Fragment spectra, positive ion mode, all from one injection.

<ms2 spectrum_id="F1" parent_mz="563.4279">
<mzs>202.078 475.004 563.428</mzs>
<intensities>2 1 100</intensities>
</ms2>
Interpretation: The ion is C32H60NaO6+. Another ion of the same compound would help confirm this. Observed at 1003 s. CE 23.

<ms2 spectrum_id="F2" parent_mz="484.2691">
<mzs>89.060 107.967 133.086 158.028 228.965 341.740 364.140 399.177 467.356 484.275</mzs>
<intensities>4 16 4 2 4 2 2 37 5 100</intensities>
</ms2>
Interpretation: Unknown. Observed at 1005 s. CE 23.

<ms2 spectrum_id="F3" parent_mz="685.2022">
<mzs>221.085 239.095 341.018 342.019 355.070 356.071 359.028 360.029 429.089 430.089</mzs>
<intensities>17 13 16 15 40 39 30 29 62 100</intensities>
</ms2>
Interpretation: Reads as siloxane background ion. (p = 0.95) The spectrum may be mixed. Observed at 1005 s. CE 23.

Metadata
Sample origin: Homo sapiens
Instrument: Thermo Orbitrap Exploris 240
Strain: HFF-hTERT fibroblasts
Time: 48 hours post infection
Treatment: mock infection
Material: cultured fibroblast cells
Run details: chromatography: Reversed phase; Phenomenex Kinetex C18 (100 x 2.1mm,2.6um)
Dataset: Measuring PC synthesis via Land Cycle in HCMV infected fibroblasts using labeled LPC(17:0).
